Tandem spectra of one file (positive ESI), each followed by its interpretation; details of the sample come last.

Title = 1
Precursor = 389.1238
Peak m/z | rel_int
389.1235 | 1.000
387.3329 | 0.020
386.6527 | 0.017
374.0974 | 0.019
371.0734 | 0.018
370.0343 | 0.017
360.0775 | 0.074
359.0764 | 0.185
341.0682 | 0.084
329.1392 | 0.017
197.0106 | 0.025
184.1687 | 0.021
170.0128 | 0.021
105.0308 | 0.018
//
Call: C20H21O8+; most likely C20H20O8 as [M+H]+. No structure assigned. Elutes at 364 s.

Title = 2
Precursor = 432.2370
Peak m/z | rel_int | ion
430.2852 | 0.228 | 
429.3034 | 0.077 | 
417.2188 | 0.128 | 
416.2166 | 0.145 | 
415.2130 | 0.624 | C24H31O6+
323.0153 | 0.091 | 
315.9467 | 0.097 | 
281.1367 | 0.387 | C15H21O5+
265.9496 | 0.085 | 
260.1657 | 0.091 | C16H22NO2+
161.0357 | 0.077 | 
135.0803 | 0.678 | C9H11O+
120.0853 | 0.088 | 
119.0839 | 1.000 | C9H11+
//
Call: The ion is C24H34NO6+. A better scan would help confirm this. Elutes at 370 s.

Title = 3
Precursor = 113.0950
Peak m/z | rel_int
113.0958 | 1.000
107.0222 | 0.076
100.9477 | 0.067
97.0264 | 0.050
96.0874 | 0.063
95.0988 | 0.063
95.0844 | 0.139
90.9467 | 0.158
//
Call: The ion is C7H13O+. A better scan would help confirm this. Elutes at 371 s.

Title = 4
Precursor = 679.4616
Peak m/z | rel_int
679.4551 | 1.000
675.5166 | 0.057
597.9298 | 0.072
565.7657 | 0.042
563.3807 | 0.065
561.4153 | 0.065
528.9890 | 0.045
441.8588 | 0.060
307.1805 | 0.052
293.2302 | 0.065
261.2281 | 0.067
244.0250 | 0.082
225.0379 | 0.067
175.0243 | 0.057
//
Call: Tentative composition C33H68NaO12+. Another ion of the same compound would help confirm this. Elutes at 379 s.

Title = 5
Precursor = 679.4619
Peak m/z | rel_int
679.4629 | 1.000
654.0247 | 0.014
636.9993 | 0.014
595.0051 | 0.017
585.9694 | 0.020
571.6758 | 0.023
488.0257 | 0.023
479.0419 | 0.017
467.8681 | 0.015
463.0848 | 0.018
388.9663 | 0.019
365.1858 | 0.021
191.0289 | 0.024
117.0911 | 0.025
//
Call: Tentative composition C33H68NaO12+. Another ion of the same compound would help confirm this. Elutes at 380 s.

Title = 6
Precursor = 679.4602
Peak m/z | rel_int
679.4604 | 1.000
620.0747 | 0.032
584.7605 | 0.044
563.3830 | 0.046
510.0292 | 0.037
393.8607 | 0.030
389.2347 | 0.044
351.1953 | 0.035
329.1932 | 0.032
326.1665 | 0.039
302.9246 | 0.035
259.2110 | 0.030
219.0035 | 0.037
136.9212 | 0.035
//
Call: Tentative composition C33H68NaO12+. Another ion of the same compound would help confirm this. Elutes at 383 s.

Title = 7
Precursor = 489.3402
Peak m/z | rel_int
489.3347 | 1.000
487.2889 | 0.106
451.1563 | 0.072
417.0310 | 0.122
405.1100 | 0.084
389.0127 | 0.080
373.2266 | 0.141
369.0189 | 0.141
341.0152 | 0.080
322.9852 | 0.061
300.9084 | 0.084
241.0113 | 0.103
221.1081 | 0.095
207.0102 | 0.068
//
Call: Tentative composition C24H50NaO8+. Another ion of the same compound would help confirm this. Elutes at 396 s.

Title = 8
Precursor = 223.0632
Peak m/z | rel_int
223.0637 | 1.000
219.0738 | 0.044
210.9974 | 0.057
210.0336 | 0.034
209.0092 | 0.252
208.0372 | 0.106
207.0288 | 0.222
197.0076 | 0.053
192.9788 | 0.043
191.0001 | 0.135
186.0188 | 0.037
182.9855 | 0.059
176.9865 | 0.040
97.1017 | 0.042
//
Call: Likely siloxane background ion. A better scan would help confirm this. Elutes at 398 s.

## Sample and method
Species: Citrus sinensis
Instrument: maXis 4G
Material: leaf
Strain: Valencia orange
Extract: ethanol
Study: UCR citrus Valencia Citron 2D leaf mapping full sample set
